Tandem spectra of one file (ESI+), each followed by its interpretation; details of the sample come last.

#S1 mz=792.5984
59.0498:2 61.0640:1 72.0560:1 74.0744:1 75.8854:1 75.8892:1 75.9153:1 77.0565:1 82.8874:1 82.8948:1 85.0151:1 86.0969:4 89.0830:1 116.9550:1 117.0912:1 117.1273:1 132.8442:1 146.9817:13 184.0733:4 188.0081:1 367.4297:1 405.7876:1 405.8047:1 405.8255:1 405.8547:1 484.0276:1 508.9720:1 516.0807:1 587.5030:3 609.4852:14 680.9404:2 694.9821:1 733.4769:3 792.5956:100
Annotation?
By mass alone: 117.1273 C7H17O+, 117.0912 C6H13O2+, 86.0969 C5H12N+, 59.0498 C3H7O+. No confident formula. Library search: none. RT 26.9 min.

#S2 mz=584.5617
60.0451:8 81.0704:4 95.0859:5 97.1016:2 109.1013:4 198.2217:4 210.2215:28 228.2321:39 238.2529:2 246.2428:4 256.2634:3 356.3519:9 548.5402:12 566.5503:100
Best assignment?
Tentatively the lipid Cer 36:0;O3 (C36H73NO4, [M+H]+). RT 26.8 min.
Assigned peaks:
  m/z 566.5503 C36H72NO3+
  m/z 548.5402 C36H70NO2+
  m/z 356.3519 C22H46NO2+
  m/z 228.2321 C14H30NO+
  m/z 210.2215 C14H28N+
  m/z 95.0859 C7H11+
  m/z 81.0704 C6H9+
  m/z 60.0451 C2H6NO+

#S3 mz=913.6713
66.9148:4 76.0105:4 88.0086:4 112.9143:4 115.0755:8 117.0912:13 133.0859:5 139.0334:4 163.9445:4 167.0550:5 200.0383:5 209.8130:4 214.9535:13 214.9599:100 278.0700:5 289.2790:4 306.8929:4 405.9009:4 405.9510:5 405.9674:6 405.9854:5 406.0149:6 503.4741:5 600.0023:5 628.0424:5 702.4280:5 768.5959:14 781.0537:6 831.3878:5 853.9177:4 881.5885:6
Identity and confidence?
Composition C57H94KO6+; not identified further. This ion alone may not settle the call. Much of the strong signal is not assigned to this ion. RT 26.9 min.

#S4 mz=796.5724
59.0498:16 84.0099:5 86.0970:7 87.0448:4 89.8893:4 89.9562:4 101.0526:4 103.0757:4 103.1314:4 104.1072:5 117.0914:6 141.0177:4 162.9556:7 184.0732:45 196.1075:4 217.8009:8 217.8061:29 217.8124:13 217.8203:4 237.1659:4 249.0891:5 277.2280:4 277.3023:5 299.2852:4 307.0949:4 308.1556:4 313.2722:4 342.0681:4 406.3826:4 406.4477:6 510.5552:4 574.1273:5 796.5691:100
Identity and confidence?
By mass alone: 117.0914 C6H13O2+, 104.1072 C5H14NO+, 103.0757 C5H11O2+, 87.0448 C4H7O2+, 86.0970 C5H12N+, 59.0498 C3H7O+. No confident formula. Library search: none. RT 26.9 min.

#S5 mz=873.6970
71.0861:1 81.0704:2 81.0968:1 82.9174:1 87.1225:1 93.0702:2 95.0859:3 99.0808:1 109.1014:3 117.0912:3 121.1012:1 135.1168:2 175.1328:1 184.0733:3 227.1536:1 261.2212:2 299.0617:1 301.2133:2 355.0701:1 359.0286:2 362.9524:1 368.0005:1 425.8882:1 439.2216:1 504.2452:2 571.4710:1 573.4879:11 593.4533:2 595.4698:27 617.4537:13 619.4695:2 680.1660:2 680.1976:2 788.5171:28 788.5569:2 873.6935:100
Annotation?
Composition C55H94NaO6+; not identified further. Class: Glycerolipids. RT 27.2 min.
Assigned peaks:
  m/z 873.6935 C55H94NaO6+ precursor
  m/z 619.4695 C39H64NaO4+
  m/z 617.4537 C39H62NaO4+
  m/z 595.4698 C37H64NaO4+
  m/z 593.4533 C37H62NaO4+
  m/z 301.2133 C18H30NaO2+
  m/z 261.2212 C18H29O+
  m/z 184.0733 C9H12O4+•
  m/z 135.1168 C10H15+
  m/z 121.1012 C9H13+
  m/z 117.0912 C6H13O2+
  m/z 109.1014 C8H13+
  m/z 95.0859 C7H11+
  m/z 93.0702 C7H9+
  m/z 81.0704 C6H9+
  m/z 71.0861 C5H11+

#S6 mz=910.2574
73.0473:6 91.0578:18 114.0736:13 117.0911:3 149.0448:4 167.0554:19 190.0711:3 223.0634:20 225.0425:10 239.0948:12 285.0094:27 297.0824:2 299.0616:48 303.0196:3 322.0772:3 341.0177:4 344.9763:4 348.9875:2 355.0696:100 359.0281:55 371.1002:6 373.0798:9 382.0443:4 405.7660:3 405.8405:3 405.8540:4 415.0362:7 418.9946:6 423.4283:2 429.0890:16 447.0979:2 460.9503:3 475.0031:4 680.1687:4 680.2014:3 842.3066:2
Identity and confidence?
Reads as siloxane background ion. RT 27.1 min.

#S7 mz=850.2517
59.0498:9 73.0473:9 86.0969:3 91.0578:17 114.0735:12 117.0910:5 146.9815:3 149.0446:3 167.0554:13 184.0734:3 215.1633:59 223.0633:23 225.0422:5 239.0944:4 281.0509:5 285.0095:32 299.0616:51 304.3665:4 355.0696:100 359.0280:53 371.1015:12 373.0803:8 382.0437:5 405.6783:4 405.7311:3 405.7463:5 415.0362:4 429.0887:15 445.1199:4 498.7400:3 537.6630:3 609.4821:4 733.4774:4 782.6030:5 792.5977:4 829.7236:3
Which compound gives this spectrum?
Reads as siloxane background ion. RT 27.0 min.

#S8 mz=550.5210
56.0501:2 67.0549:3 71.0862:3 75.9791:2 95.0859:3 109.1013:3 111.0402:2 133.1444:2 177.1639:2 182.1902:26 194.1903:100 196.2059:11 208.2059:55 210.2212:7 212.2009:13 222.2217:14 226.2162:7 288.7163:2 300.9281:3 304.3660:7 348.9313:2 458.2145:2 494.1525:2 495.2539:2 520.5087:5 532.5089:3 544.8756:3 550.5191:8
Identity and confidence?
C35H68NO3+; most likely C35H67NO3 as [M+H]+. No structure assigned. Class: Sphingolipids. RT 27.2 min.
Assigned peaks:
  m/z 550.5191 C35H68NO3+ precursor
  m/z 520.5087 C34H66NO2+
  m/z 226.2162 C14H28NO+
  m/z 222.2217 C15H28N+
  m/z 212.2009 C13H26NO+
  m/z 210.2212 C14H28N+
  m/z 208.2059 C14H26N+
  m/z 196.2059 C13H26N+
  m/z 194.1903 C13H24N+
  m/z 182.1902 C12H24N+

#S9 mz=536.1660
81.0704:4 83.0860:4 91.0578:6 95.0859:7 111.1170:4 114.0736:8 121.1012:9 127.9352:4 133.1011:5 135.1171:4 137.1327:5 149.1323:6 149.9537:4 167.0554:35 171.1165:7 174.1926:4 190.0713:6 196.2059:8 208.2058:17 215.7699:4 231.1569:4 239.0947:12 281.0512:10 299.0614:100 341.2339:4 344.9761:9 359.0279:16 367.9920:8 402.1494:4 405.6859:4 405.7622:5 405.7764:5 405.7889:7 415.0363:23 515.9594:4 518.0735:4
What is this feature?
By mass alone: 171.1165 C13H15+, 149.1323 C11H17+, 121.1012 C9H13+, 95.0859 C7H11+. No confident formula. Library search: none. RT 27.0 min.

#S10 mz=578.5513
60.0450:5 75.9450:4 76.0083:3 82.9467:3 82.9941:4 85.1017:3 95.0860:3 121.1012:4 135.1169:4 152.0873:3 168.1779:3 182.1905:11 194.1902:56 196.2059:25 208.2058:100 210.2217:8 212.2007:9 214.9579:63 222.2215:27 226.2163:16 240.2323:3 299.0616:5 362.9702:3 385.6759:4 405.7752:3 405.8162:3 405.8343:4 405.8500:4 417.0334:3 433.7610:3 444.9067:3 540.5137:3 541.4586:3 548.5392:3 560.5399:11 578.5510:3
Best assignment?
C37H72NO3+; most likely C37H71NO3 as [M+H]+. No structure assigned. Class: Sphingolipids. RT 27.0 min.
Assigned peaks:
  m/z 578.5510 C37H72NO3+ precursor
  m/z 560.5399 C37H70NO2+
  m/z 226.2163 C14H28NO+
  m/z 222.2215 C15H28N+
  m/z 212.2007 C13H26NO+
  m/z 210.2217 C14H28N+
  m/z 208.2058 C14H26N+
  m/z 196.2059 C13H26N+
  m/z 194.1902 C13H24N+
  m/z 182.1905 C12H24N+
  m/z 135.1169 C10H15+
  m/z 121.1012 C9H13+
  m/z 60.0450 C2H6NO+

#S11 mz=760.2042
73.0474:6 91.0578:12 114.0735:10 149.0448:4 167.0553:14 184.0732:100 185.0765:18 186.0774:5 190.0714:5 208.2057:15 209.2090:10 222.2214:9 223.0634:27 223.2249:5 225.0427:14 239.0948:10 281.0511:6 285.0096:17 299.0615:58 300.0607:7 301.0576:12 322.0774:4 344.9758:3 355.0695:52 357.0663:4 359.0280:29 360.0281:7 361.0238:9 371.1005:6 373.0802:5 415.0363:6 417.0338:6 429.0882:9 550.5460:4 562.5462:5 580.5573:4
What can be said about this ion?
Reads as siloxane background ion. RT 26.9 min.

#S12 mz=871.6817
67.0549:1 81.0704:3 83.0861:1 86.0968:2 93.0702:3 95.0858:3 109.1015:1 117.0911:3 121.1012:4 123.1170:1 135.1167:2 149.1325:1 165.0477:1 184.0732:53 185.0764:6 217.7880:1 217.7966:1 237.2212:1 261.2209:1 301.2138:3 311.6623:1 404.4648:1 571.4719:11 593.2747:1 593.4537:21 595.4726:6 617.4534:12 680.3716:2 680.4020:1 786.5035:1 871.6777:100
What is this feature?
By mass alone: 121.1012 C9H13+, 117.0911 C6H13O2+, 95.0858 C7H11+, 93.0702 C7H9+, 81.0704 C6H9+. No confident formula. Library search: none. RT 26.9 min.

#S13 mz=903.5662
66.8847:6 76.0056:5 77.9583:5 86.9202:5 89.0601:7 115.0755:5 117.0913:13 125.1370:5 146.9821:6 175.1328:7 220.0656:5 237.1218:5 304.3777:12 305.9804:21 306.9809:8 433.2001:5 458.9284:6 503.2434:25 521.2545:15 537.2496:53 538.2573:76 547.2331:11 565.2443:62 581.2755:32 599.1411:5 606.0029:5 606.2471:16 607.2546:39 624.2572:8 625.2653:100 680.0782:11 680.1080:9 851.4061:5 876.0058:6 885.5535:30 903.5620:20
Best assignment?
C55H75N4O7+; most likely C55H74N4O7 as [M+H]+. No structure assigned. RT 27.2 min.
Ranked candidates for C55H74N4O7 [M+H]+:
  C=Cc1c(C)c2cc3nc(c4c5nc(cc6[nH]c(cc1[nH]2)c(C)c6CC)C(C)=C5C(=O)OC4(O)C(=O)OC)C(CCC(=O)OCC=C(C)CCCC(C)CCCC(C)CCCC(C)C)C3C 0.36
  something else 0.64
Assigned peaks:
  m/z 903.5620 C55H75N4O7+ precursor
  m/z 885.5535 C55H73N4O6+
  m/z 625.2653 C35H37N4O7+
  m/z 607.2546 C35H35N4O6+
  m/z 606.2471 C37H36NO7+
  m/z 581.2755 C34H37N4O5+
  m/z 565.2443 C33H33N4O5+
  m/z 547.2331 C33H31N4O4+
  m/z 537.2496 C32H33N4O4+
  m/z 175.1328 C9H19O3+
  m/z 117.0913 C6H13O2+
  m/z 115.0755 C6H11O2+

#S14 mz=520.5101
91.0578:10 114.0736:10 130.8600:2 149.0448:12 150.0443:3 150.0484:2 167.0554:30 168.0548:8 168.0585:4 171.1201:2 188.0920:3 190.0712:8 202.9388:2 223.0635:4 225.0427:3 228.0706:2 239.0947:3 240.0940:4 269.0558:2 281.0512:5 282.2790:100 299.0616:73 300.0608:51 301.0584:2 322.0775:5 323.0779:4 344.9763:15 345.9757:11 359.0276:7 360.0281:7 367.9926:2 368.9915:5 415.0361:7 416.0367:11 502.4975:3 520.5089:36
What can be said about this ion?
Tentative composition C34H66NO2+. Much of the strong signal is not assigned to this ion. RT 26.8 min.

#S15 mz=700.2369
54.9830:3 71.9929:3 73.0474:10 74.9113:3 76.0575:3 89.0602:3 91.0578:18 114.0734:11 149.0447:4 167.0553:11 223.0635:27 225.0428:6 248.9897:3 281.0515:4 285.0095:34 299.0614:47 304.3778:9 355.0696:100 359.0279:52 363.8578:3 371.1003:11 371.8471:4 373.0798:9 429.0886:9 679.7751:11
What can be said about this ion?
Reads as siloxane background ion. RT 27.0 min.

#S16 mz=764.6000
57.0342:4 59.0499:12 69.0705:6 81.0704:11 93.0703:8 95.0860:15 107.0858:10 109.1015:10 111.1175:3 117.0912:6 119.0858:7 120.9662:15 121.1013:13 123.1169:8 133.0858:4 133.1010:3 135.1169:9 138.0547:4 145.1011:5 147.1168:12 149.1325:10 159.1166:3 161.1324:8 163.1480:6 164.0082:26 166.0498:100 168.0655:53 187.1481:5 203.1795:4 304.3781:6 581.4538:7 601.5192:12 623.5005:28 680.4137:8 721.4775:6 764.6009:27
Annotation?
By mass alone: 163.1480 C12H19+, 161.1324 C12H17+, 149.1325 C11H17+, 147.1168 C11H15+, 145.1011 C11H13+, 135.1169 C10H15+, 123.1169 C9H15+, 121.1013 C9H13+, 119.0858 C9H11+, 117.0912 C6H13O2+, 109.1015 C8H13+, 107.0858 C8H11+, 95.0860 C7H11+, 93.0703 C7H9+, 81.0704 C6H9+, 69.0705 C5H9+, 59.0499 C3H7O+. No confident formula. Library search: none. RT 27.2 min.

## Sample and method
Sample origin: Euploea core
Instrument: Q Exactive
Study design: Untargeted metabolomics of a gut segment (midgut, MG1) from the butterfly Euploea core.
Title: Euploeacore ECMG1gutsegment untargeted mzxml
